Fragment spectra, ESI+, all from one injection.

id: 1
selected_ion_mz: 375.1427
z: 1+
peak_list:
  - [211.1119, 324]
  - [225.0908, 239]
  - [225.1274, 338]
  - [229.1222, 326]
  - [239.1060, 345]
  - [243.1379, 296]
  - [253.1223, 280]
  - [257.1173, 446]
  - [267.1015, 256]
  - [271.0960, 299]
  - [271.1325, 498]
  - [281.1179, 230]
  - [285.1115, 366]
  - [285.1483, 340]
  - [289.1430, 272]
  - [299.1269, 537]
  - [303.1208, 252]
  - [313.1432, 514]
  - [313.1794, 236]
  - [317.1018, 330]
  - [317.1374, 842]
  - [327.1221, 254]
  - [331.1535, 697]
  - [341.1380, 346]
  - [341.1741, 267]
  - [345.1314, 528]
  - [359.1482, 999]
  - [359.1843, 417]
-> Tentative composition C20H23O7+. May be an in-source fragment. RT 381 s.
Peak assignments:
  317.1018 C17H17O6+
  313.1432 C19H21O4+
  289.1430 C17H21O4+
  285.1483 C18H21O3+
  281.1179 C18H17O3+
  271.1325 C17H19O3+
  271.0960 C16H15O4+
  267.1015 C17H15O3+
  257.1173 C16H17O3+
  253.1223 C17H17O2+
  243.1379 C16H19O2+
  229.1222 C15H17O2+
  225.1274 C16H17O+
  225.0908 C15H13O2+
  211.1119 C15H15O+

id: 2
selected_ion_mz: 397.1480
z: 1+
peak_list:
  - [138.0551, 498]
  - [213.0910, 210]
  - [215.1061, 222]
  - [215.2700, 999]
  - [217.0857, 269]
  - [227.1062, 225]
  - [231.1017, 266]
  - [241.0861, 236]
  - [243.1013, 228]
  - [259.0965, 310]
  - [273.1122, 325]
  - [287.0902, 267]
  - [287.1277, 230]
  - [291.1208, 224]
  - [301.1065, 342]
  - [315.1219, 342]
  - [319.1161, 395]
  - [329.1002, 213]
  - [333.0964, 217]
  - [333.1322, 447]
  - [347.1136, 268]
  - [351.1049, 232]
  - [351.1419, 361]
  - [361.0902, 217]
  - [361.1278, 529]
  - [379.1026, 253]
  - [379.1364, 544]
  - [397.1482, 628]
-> The ion is C19H25O9+. This scan alone may not settle the call. RT 272 s.

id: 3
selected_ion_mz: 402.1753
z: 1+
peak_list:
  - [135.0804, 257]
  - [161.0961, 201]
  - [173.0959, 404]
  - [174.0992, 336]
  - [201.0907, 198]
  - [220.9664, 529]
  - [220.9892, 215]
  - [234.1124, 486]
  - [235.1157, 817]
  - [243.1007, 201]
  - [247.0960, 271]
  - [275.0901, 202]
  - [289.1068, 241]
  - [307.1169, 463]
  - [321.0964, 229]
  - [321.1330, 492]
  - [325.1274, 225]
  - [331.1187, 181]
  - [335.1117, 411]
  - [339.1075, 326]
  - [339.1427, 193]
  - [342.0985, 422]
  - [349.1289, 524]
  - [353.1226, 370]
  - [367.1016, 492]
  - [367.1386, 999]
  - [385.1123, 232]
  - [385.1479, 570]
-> Tentative composition C18H28NO9+. RT 278 s.

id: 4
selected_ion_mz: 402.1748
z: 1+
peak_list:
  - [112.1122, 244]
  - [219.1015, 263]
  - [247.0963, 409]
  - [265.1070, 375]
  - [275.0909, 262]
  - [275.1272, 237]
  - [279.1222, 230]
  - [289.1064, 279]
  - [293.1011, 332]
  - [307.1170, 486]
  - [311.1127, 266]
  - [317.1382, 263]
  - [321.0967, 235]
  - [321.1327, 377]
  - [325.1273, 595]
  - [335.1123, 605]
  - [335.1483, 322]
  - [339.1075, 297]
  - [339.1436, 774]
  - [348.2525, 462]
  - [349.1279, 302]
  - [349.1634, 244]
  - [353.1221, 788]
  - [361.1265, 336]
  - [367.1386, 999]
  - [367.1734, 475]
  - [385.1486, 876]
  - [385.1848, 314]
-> The ion is C18H28NO9+. RT 361 s.

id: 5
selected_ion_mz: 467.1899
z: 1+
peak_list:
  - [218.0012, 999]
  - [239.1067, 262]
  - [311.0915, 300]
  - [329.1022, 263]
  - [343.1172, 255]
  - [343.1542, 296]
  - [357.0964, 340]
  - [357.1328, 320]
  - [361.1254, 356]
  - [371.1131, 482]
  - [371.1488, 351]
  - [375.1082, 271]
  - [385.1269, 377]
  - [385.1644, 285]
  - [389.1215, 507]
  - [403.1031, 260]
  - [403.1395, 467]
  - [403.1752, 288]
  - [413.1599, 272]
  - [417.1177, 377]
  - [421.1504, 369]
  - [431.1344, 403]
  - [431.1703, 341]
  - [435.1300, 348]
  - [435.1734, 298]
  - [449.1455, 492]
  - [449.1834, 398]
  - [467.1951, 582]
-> Neutral losses: 2 H2O to 431.1703, C2H6O to 421.1504, 3 H2O to 413.1599, CH2O2 + H2O to 403.1752. RT 308 s.

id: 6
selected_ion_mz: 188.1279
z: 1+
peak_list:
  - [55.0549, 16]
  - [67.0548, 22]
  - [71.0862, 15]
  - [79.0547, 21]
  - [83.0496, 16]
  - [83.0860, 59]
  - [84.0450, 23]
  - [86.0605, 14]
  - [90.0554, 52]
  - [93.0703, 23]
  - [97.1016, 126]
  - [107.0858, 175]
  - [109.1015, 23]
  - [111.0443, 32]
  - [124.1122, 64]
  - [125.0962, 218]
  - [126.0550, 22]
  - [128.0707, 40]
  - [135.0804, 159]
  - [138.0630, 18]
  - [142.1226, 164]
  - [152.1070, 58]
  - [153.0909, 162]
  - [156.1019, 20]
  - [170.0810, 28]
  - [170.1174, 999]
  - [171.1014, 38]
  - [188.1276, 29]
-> Tentatively 9-amino-9-oxononanoic acid, NC(=O)CCCCCCCC(=O)O (C9H17NO3, [M+H]+). Likely class: Fatty Acyls. RT 315 s.
Peak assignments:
  188.1276 C9H18NO3+ precursor
  170.1174 C9H16NO2+
  153.0909 C9H13O2+
  152.1070 C9H14NO+
  142.1226 C8H16NO+
  135.0804 C9H11O+
  128.0707 C6H10NO2+
  125.0962 C8H13O+
  124.1122 C8H14N+
  107.0858 C8H11+
  97.1016 C7H13+
  90.0554 C3H8NO2+
  83.0860 C6H11+
Possible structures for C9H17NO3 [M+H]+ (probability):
  9-amino-9-oxononanoic acid, NC(=O)CCCCCCCC(=O)O 52%
  8-amino-7-oxononanoic acid, CC(N)C(=O)CCCCCC(=O)O 7%
  8-amino-2-methyl-8-oxooctanoic acid, CC(CCCCCC(N)=O)C(=O)O 5%
  something else 36%

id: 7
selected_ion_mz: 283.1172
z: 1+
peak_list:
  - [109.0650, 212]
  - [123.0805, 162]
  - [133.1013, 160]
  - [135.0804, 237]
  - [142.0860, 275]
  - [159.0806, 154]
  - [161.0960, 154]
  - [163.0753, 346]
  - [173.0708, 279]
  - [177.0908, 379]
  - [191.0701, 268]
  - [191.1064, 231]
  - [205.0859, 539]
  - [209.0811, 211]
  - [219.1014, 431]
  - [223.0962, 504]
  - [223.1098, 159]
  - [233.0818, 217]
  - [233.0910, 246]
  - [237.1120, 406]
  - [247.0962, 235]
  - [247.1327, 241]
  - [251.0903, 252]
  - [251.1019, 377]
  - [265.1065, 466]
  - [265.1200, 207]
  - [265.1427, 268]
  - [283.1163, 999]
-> Neutral losses: H2O to 265.1065, CH2O2 to 237.1120, C2H4O2 to 223.0962, CH2O2 + H2O to 219.1014. By mass alone: 173.0708 C10H9N2O+, 161.0960 C11H13O+, 135.0804 C9H11O+, 133.1013 C10H13+, 123.0805 C8H11O+, 109.0650 C7H9O+. RT 280 s.

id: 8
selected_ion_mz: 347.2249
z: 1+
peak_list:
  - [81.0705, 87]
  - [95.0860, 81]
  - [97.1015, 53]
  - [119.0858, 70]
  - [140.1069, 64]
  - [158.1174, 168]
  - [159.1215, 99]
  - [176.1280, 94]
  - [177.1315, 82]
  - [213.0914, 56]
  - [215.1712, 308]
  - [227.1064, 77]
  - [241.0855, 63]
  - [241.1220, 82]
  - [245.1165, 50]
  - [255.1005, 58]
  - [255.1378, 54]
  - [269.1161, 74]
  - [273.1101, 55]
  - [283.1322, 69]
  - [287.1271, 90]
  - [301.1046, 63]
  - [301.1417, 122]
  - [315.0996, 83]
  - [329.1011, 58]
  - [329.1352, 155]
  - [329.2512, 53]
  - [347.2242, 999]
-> By mass alone: 140.1069 C8H14NO+, 119.0858 C9H11+, 97.1015 C7H13+, 95.0860 C7H11+, 81.0705 C6H9+. RT 277 s.

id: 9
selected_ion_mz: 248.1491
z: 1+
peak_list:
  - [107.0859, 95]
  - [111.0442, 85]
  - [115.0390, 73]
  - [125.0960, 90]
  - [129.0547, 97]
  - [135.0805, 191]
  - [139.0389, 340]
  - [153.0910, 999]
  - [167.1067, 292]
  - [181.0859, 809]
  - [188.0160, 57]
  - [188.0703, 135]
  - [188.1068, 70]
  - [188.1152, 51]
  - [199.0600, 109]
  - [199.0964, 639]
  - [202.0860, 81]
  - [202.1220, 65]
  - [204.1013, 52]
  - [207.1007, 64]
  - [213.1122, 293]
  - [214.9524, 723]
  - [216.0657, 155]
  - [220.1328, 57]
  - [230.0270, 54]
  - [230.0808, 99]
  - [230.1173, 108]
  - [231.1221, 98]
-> Tentative composition C11H22NO5+. Another ion of the same compound would help confirm this. RT 308 s.
Peak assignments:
  213.1122 C11H17O4+
  199.0964 C10H15O4+
  181.0859 C10H13O3+
  167.1067 C10H15O2+
  153.0910 C9H13O2+
  135.0805 C9H11O+
  129.0547 C6H9O3+
  125.0960 C8H13O+
  115.0390 C5H7O3+
  111.0442 C6H7O2+
  107.0859 C8H11+

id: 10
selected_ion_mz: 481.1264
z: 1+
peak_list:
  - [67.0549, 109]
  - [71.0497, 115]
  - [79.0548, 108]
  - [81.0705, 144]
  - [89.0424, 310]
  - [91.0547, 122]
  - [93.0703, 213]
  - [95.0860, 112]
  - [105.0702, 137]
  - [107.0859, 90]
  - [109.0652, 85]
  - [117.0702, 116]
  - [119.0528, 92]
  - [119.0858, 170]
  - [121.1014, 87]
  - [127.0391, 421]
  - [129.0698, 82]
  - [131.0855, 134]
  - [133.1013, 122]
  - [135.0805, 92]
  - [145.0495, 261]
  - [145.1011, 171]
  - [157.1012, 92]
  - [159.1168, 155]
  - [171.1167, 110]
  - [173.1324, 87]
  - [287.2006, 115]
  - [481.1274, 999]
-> By mass alone: 173.1324 C13H17+, 171.1167 C13H15+, 159.1168 C12H15+, 157.1012 C12H13+, 145.1011 C11H13+, 145.0495 C6H9O4+, 135.0805 C9H11O+, 133.1013 C10H13+, 131.0855 C10H11+, 129.0698 C10H9+, 127.0391 C6H7O3+, 121.1014 C9H13+, 119.0858 C9H11+, 117.0702 C9H9+, 109.0652 C7H9O+, 107.0859 C8H11+, 105.0702 C8H9+, 95.0860 C7H11+, 93.0703 C7H9+, 91.0547 C7H7+, 81.0705 C6H9+, 79.0548 C6H7+, 71.0497 C4H7O+. Possible markers: 91.0547 (benzyl or tropylium). Candidate ion formulas, none certain: C21H25N2O9S+ (score 0.11, explains 91%). RT 385 s.

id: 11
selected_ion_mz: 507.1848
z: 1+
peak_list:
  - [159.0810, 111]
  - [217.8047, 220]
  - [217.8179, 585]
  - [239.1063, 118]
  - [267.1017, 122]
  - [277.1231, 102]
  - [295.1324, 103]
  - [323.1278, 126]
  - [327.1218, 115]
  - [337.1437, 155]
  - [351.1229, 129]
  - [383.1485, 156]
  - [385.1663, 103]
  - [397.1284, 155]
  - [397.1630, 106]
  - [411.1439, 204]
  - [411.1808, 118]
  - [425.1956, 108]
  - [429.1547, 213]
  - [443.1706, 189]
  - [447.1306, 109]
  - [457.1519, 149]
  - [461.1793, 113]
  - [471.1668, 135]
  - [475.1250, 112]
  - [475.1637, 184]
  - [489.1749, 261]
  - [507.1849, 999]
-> Neutral losses: H2O to 489.1749, CH2O2 + H2O to 443.1706, C6H12O6 to 327.1218. RT 355 s.

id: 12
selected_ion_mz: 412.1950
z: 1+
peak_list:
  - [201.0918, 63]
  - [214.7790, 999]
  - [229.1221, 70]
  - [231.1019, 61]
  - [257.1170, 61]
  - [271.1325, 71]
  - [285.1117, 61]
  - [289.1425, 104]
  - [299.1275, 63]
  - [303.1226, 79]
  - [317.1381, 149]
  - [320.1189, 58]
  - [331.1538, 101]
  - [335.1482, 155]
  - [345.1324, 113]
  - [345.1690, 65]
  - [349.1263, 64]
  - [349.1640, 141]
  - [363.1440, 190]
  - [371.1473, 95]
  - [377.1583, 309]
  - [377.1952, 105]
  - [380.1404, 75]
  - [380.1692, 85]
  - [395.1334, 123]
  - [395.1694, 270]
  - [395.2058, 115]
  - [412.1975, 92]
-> Tentative composition C20H30NO8+. This scan alone may not settle the call. RT 421 s.

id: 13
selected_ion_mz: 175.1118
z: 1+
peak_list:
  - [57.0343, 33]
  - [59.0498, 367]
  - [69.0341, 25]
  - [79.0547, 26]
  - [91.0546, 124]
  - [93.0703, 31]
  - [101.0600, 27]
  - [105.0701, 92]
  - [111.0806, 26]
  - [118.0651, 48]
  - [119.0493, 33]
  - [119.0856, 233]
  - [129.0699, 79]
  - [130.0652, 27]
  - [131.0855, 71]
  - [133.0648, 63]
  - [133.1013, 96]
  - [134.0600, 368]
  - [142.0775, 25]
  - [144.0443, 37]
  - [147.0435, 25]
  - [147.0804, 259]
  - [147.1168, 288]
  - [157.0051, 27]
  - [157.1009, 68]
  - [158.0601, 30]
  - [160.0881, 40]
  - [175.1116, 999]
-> The ion is C12H15O+. RT 249 s.
Peak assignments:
  175.1116 C12H15O+ precursor
  160.0881 C11H12O+•
  157.1009 C12H13+
  147.1168 C11H15+
  147.0804 C10H11O+
  133.1013 C10H13+
  133.0648 C9H9O+
  131.0855 C10H11+
  129.0699 C10H9+
  119.0856 C9H11+
  119.0493 C8H7O+
  111.0806 C7H11O+
  105.0701 C8H9+
  93.0703 C7H9+
  91.0546 C7H7+
  79.0547 C6H7+
  69.0341 C4H5O+
  59.0498 C3H7O+
  57.0343 C3H5O+

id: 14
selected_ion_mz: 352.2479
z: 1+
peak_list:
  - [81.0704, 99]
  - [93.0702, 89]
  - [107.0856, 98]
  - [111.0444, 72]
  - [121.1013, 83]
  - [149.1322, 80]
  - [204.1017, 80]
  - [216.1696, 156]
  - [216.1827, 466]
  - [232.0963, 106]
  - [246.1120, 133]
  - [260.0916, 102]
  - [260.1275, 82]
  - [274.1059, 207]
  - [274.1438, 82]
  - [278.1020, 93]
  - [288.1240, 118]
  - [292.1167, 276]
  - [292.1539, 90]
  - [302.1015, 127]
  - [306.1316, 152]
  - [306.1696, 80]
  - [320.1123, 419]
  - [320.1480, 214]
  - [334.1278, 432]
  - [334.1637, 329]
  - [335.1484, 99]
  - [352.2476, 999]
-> Tentative composition C20H34NO4+. RT 286 s.

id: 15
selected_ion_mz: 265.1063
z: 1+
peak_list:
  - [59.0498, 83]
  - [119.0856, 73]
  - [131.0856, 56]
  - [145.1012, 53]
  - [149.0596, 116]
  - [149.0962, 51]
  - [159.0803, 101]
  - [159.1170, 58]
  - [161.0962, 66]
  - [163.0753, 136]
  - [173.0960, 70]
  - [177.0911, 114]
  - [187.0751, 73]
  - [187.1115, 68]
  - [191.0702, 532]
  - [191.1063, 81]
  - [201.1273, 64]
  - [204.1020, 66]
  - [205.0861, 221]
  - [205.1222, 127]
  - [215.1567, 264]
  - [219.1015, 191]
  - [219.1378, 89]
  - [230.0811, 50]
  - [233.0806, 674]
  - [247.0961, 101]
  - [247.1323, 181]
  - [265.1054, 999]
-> Neutral losses: H2O to 247.0961, CH4O to 233.0806, CH2O2 to 219.1015, C2H4O2 to 205.0861. By mass alone: 173.0960 C12H13O+, 159.1170 C12H15+, 159.0803 C11H11O+, 149.0962 C10H13O+, 145.1012 C11H13+, 131.0856 C10H11+, 119.0856 C9H11+. RT 318 s.

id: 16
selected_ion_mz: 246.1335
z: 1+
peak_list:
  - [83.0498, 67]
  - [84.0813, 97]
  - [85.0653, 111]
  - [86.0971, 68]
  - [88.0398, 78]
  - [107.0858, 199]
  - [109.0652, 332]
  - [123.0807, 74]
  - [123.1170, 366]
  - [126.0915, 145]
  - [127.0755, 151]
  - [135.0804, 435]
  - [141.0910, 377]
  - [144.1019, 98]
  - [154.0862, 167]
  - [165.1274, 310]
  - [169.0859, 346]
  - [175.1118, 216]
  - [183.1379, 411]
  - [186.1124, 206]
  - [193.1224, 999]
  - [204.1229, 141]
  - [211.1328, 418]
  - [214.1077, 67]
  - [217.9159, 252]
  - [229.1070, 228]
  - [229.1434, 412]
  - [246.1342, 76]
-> The ion is C11H20NO5+. Another ion of the same compound would help confirm this. RT 297 s.
Peak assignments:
  246.1342 C11H20NO5+ precursor
  229.1070 C11H17O5+
  214.1077 C10H16NO4+
  204.1229 C9H18NO4+
  186.1124 C9H16NO3+
  169.0859 C9H13O3+
  154.0862 C8H12NO2+
  141.0910 C8H13O2+
  135.0804 C9H11O+
  127.0755 C7H11O2+
  123.1170 C9H15+
  123.0807 C8H11O+
  109.0652 C7H9O+
  107.0858 C8H11+
  85.0653 C5H9O+
  83.0498 C5H7O+

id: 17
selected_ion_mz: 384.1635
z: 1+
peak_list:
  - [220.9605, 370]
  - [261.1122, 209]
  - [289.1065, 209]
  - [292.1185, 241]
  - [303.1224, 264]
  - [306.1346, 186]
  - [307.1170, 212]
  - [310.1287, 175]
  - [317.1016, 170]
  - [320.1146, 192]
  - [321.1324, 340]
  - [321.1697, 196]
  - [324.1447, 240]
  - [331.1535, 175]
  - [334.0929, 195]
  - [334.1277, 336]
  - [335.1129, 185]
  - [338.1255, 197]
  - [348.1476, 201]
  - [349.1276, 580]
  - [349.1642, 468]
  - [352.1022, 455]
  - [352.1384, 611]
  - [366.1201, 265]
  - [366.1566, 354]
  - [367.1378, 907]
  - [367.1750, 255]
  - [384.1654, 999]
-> The ion is C18H26NO8+. RT 310 s.

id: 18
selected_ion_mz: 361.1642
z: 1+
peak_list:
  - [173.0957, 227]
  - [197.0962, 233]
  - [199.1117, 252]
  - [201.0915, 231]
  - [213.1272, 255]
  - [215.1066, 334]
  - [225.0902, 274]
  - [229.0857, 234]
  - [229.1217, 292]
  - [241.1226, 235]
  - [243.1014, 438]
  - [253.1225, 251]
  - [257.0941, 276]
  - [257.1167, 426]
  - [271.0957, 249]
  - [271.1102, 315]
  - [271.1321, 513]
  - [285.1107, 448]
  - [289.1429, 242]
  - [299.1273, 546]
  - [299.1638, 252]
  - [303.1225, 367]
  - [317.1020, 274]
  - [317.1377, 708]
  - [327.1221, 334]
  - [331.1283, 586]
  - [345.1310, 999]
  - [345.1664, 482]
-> The ion is C20H25O6+. RT 301 s.

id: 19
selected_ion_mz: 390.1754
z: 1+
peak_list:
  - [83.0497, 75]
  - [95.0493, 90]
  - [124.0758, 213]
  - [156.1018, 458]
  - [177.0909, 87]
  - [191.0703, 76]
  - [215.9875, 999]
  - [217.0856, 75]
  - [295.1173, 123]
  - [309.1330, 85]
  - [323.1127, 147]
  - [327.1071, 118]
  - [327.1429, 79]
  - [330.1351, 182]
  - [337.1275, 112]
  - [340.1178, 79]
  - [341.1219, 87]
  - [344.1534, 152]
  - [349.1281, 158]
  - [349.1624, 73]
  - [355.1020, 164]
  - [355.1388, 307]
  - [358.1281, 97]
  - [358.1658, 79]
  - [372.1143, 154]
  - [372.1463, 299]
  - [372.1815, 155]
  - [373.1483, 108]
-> Tentative composition C17H28NO9+. Another ion of the same compound would help confirm this. RT 283 s.

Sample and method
Source given for the study: environmental samples
Study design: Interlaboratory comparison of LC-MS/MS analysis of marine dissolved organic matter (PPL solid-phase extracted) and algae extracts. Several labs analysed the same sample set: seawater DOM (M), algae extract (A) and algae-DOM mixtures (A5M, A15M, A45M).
Method: laboratory 8
Extract: PPL solid-phase extraction
Material: algae extract 5% in marine DOM
Data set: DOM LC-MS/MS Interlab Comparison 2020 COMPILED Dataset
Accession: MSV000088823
